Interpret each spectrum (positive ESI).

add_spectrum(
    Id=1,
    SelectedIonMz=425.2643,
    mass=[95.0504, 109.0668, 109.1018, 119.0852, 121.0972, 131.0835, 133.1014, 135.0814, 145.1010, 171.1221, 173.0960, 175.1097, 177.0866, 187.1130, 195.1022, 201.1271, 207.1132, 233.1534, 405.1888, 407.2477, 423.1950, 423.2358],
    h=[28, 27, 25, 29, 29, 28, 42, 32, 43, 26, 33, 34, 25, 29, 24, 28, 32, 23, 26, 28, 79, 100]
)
Low-mass fragments fit 145.1010 C11H13+, 133.1014 C10H13+, 121.0972 C4H13N2O2+, 119.0852 C9H11+, 109.1018 C8H13+. Formula: undetermined. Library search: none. tR 3.8 min.

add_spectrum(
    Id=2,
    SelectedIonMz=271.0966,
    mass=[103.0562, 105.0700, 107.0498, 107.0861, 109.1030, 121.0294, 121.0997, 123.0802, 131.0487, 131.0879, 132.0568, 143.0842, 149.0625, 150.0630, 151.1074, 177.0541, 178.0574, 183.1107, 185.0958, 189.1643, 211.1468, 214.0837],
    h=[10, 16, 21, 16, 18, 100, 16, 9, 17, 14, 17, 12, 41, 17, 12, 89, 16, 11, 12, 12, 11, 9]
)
Ion C16H15O4+, likely [M+H]+ of C16H14O4; structure open. tR 3.9 min.

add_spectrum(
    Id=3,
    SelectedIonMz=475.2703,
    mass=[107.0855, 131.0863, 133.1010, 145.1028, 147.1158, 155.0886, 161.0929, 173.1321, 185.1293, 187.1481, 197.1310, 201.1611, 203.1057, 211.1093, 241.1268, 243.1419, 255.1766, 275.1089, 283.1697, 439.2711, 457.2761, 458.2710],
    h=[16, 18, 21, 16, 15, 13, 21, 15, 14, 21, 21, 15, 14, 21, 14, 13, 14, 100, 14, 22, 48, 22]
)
Tentative composition C27H39O7+. This scan alone may not settle the call. tR 3.9 min.

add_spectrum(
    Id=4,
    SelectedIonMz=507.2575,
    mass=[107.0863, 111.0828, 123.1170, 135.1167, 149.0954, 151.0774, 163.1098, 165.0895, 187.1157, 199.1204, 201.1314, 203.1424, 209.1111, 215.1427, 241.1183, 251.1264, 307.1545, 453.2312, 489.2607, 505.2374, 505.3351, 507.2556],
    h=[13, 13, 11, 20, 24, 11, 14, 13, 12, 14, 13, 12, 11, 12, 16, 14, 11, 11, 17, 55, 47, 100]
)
Tentative composition C27H39O9+. This scan alone may not settle the call. tR 3.9 min.

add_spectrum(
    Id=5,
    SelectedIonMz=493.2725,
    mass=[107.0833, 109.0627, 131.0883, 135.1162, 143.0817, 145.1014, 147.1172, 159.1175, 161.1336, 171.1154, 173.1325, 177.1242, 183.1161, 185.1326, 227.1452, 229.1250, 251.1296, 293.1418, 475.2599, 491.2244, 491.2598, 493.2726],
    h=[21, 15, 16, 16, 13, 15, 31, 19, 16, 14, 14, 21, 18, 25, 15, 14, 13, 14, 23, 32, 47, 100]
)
Low-mass fragments fit 173.1325 C13H17+, 159.1175 C12H15+, 147.1172 C11H15+, 145.1014 C11H13+, 143.0817 C6H11N2O2+, 135.1162 C10H15+. Formula: undetermined. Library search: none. tR 4.0 min.

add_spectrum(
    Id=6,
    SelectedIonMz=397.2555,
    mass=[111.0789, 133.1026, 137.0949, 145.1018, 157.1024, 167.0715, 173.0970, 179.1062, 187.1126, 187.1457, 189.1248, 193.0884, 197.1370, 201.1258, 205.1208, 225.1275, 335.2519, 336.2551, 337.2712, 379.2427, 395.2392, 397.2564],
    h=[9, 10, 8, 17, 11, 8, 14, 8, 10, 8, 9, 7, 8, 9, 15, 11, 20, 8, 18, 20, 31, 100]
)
Low-mass fragments fit 145.1018 C11H13+. Formula: undetermined. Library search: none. tR 4.0 min.

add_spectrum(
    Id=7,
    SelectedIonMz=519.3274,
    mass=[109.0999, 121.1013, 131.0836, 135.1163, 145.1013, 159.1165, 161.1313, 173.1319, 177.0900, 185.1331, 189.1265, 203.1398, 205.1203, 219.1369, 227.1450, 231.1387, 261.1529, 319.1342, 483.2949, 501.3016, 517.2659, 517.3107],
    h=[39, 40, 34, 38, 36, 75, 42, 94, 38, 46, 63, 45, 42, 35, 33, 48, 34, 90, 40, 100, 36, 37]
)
Tentative composition C28H48NaO7+. This scan alone may not settle the call. tR 4.0 min.
Assigned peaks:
- 121.1013: C9H13+
- 135.1163: C10H15+
- 145.1013: C11H13+
- 159.1165: C12H15+
- 173.1319: C13H17+
- 177.0900: C11H13O2+
- 185.1331: C14H17+
- 189.1265: C13H17O+
- 203.1398: C12H20NaO+
- 205.1203: C11H18NaO2+
- 219.1369: C14H19O2+
- 231.1387: C15H19O2+

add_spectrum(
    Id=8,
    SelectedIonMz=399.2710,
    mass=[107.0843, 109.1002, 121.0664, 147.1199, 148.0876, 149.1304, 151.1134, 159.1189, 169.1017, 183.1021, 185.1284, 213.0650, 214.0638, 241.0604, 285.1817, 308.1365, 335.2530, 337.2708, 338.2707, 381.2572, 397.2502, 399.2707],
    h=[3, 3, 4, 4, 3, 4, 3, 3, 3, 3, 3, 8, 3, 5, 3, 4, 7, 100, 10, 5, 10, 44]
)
Tentative composition C20H40NaO6+. This scan alone may not settle the call. tR 4.0 min.
Assigned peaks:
- 337.2708: C19H38NaO3+ loss of CH2O3
- 399.2707: precursor

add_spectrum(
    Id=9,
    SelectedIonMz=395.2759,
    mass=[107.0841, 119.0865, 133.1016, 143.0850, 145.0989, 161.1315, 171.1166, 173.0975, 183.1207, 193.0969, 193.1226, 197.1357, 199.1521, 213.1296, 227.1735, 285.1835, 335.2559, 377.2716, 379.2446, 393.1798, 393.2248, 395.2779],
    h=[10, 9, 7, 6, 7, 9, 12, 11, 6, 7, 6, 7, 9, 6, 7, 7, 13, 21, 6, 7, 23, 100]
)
Ion formula C21H40NaO5+; adduct and structure open. This ion alone may not settle the call. tR 4.1 min.

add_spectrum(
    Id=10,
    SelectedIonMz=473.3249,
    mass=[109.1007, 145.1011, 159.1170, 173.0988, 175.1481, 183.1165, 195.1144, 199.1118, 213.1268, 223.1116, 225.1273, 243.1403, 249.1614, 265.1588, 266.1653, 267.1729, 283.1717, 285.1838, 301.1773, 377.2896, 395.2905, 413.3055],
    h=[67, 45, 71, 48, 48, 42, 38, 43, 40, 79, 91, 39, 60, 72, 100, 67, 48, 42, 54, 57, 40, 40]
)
Tentative composition C29H45O5+. This scan alone may not settle the call. tR 4.1 min.
Assigned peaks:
- 109.1007: C8H13+
- 145.1011: C11H13+
- 159.1170: C12H15+
- 175.1481: C13H19+
- 183.1165: C14H15+
- 199.1118: C14H15O+
- 213.1268: C15H17O+
- 223.1116: C16H15O+
- 225.1273: C16H17O+
- 266.1653: C19H22O+•
- 267.1729: C19H23O+
- 285.1838: C19H25O2+
- 413.3055: C27H41O3+ loss of C2H4O2

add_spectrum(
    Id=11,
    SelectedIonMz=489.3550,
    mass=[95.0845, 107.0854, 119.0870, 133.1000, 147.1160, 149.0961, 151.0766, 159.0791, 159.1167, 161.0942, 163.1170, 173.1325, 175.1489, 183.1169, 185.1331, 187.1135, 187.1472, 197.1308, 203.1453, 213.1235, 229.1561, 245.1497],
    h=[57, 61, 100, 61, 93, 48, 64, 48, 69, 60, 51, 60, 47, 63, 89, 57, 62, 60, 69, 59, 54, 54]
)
Tentative composition C30H49O5+. tR 4.1 min.

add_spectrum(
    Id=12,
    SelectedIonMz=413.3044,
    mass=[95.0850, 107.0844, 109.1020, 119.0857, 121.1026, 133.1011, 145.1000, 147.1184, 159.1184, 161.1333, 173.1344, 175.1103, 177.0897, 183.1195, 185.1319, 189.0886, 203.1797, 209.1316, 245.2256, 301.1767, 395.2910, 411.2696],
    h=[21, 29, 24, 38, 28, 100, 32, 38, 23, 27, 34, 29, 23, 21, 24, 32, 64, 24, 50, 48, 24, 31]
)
Ion formula C27H41O3+; adduct and structure open. tR 4.1 min.

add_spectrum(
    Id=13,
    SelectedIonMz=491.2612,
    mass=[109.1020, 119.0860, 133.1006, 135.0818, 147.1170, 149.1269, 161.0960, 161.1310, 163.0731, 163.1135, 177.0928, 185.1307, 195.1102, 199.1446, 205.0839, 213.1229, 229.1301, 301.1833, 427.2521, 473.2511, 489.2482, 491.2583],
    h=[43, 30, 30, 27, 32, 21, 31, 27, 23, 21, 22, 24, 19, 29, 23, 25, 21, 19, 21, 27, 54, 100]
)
Tentative composition C25H40NaO8+. tR 4.2 min.
Assigned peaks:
- 109.1020: C8H13+
- 119.0860: C9H11+
- 133.1006: C10H13+
- 147.1170: C11H15+
- 161.0960: C11H13O+
- 163.0731: C8H12NaO2+
- 205.0839: C10H14NaO3+
- 473.2511: C25H38NaO7+ loss of H2O
- 491.2583: precursor

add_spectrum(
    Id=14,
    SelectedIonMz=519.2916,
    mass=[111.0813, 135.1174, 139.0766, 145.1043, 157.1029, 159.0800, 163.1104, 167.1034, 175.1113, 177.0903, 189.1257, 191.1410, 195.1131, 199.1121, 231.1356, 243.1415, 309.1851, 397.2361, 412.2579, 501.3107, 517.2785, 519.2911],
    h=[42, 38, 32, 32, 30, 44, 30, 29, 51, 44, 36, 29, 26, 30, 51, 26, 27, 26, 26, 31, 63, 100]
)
Tentative composition C27H44NaO8+. tR 4.2 min.
Assigned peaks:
- 111.0813: C7H11O+
- 135.1174: C10H15+
- 159.0800: C11H11O+
- 167.1034: C8H16NaO2+
- 175.1113: C12H15O+
- 177.0903: C11H13O2+
- 189.1257: C11H18NaO+
- 191.1410: C11H20NaO+
- 199.1121: C14H15O+
- 231.1356: C13H20NaO2+
- 412.2579: C24H37NaO4+•
- 519.2911: precursor

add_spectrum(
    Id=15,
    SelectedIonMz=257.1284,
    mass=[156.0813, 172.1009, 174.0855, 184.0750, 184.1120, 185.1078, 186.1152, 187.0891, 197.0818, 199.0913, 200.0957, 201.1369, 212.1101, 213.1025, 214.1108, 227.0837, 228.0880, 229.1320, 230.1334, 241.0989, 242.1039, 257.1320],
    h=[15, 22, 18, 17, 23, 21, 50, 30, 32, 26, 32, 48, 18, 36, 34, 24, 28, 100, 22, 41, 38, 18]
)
Ion formula C15H17N2O2+; adduct and structure open. This scan alone may not settle the call. tR 4.2 min.

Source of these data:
Source: Atta texana
MS platform: maXis
Run details: setting: fungus garden layer D; material: fungus garden; extract: dichloromethane-methanol (2:1); method: C18 reversed phase LC, maXis Q-TOF, ESI positive
Project: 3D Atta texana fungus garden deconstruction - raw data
